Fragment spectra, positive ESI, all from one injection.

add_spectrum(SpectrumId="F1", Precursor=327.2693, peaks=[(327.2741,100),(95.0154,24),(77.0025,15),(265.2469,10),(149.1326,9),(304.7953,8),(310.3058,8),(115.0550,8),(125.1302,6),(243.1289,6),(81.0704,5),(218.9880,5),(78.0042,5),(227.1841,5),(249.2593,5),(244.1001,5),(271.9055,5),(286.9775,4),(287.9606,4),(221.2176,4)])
By mass alone: 149.1326 C11H17+, 115.0550 C9H7+, 81.0704 C6H9+. Elutes at 398 s.

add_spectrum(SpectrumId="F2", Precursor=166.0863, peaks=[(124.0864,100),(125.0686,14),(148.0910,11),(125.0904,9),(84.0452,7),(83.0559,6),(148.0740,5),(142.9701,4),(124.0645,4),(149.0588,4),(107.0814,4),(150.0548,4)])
Best ion formula, uncertain: C9H12NO2+. A better scan would help confirm this. Elutes at 629 s.

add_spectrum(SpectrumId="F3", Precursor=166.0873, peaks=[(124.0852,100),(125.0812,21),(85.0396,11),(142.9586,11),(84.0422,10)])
Unknown. Elutes at 449 s.

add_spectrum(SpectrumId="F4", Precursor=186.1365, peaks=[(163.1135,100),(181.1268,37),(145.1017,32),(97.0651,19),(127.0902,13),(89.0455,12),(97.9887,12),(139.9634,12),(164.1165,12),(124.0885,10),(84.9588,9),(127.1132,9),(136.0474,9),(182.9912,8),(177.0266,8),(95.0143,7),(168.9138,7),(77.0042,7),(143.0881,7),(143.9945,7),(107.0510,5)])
Not annotated. Elutes at 216 s.

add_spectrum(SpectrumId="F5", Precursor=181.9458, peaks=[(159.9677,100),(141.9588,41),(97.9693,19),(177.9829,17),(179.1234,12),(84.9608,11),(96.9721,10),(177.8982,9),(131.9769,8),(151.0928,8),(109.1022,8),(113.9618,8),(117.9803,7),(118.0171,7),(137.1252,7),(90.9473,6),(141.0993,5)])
Likely inorganic or metal-containing ion. Elutes at 98 s.

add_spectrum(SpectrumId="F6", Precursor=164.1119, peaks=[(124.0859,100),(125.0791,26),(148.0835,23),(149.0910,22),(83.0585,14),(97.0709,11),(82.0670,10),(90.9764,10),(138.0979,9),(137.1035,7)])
No confident match or formula. Elutes at 574 s.

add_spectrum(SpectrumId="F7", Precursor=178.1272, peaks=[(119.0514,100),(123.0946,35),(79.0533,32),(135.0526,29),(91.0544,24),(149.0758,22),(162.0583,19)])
Not annotated. Elutes at 361 s.

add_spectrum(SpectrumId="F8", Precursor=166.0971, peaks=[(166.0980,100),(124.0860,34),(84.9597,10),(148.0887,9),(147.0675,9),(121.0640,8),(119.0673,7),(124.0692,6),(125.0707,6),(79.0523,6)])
Best ion formula, uncertain: C8H12N3O+. Elutes at 349 s.

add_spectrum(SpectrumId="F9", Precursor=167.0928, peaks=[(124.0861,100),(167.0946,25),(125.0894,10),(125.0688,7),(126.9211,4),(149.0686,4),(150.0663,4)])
Likely formula C7H10N4O ([M+H]+, ion C7H11N4O+). A better scan would help confirm this. Elutes at 483 s.
Peaks:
124.0861 C6H10N3+ loss of HNCO
Possible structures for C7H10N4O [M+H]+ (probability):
0.21 (2,6-dimethylpyrimidin-4-yl)urea, Cc1cc(NC(N)=O)nc(C)n1
0.79 not listed

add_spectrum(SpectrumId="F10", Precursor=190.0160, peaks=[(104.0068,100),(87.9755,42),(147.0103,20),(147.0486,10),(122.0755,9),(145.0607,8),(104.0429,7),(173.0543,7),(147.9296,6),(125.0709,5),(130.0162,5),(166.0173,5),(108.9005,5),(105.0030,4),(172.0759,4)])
Precursor loses HNCO to 147.0103. Elutes at 598 s.

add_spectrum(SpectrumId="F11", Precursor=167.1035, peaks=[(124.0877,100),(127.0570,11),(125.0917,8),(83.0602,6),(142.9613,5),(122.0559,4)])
Not annotated. Elutes at 475 s.

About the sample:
Acquired on: maXis
Study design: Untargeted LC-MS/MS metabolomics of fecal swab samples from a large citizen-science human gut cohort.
Run type: blank
Data set: AmericanGut3K dataset
Keywords: Fecal
MassIVE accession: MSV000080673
